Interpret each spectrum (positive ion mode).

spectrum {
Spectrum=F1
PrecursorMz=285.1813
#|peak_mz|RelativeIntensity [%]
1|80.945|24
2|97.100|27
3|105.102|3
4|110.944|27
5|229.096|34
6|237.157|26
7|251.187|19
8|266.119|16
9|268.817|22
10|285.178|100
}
Low-mass fragments fit 105.102 C4H13N2O+, 97.100 C7H13+. No formula scored well. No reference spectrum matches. RT 7.1 min.

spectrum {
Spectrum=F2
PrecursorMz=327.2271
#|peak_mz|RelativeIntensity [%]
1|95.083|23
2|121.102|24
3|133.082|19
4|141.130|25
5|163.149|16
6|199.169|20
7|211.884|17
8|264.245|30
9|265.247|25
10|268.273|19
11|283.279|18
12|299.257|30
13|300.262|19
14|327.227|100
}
Low-mass fragments fit 163.149 C12H19+, 121.102 C9H13+. No formula scored well. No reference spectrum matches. RT 8.0 min.

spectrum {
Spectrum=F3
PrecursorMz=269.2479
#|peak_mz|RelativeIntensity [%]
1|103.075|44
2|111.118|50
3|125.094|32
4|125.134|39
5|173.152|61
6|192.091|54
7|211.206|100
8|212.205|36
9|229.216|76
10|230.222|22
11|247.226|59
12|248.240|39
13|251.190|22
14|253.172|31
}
Low-mass fragments fit 111.118 C8H15+. Tentative formulas, best first: C17H33O2+ (score 0.41, explains 44%). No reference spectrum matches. RT 7.2 min.

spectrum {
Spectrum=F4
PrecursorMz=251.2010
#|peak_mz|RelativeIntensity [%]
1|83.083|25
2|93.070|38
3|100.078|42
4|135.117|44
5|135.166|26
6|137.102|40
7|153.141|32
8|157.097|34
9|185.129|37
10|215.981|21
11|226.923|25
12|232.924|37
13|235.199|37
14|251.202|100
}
Best ion formula, uncertain: C16H27O2+. This scan alone may not settle the call. Some main peaks are unassigned, so the spectrum may be mixed. RT 5.9 min.

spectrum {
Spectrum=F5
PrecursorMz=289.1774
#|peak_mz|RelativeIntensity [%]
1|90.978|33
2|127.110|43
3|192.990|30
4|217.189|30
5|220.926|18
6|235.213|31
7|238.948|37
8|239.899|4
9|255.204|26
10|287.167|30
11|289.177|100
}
Best ion formula, uncertain: C16H26NaO3+. Another ion of the same compound would help confirm this. Some main peaks are unassigned, so the spectrum may be mixed. RT 5.7 min.

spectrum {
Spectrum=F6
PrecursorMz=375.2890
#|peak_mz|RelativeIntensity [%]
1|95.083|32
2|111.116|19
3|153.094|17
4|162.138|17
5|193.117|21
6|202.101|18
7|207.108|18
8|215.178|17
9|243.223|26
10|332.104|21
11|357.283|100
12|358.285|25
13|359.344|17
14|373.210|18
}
Best ion formula, uncertain: C24H39O3+. Some main peaks are unassigned, so the spectrum may be mixed. RT 5.5 min.

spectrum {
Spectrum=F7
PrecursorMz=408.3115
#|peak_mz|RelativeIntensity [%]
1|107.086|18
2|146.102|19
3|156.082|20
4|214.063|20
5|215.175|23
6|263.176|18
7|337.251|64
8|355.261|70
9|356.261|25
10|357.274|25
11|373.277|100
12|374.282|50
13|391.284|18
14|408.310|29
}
Best ion formula, uncertain: C24H42NO4+. RT 5.6 min.

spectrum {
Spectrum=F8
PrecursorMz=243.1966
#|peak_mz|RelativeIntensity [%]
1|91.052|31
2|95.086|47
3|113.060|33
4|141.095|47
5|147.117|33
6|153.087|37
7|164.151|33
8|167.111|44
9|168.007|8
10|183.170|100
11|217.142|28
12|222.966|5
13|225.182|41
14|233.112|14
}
Low-mass fragments fit 113.060 C6H9O2+, 95.086 C7H11+. No formula scored well. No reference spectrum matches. RT 5.8 min.

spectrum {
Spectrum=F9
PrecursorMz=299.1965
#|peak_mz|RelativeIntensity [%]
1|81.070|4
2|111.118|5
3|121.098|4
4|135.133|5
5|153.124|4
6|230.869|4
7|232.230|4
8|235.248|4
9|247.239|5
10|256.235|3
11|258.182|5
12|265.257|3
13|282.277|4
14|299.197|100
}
Low-mass fragments fit 111.118 C8H15+, 81.070 C6H9+. No formula scored well. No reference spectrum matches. RT 7.4 min.

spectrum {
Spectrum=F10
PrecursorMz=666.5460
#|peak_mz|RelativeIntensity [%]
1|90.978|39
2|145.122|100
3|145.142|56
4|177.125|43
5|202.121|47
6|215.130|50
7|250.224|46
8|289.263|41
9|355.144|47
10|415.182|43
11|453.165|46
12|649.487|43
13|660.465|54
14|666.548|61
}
Best ion formula, uncertain: C36H76NO9+. This scan alone may not settle the call. RT 8.2 min.

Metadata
Species: Homo sapiens
Mass spectrometer: maXis
This injection: method: C18 positive ESI, maXis Q-TOF; material: skin swab, Armpit; treatment: personal products resumed; time: week 9; clinical group: healthy
Study: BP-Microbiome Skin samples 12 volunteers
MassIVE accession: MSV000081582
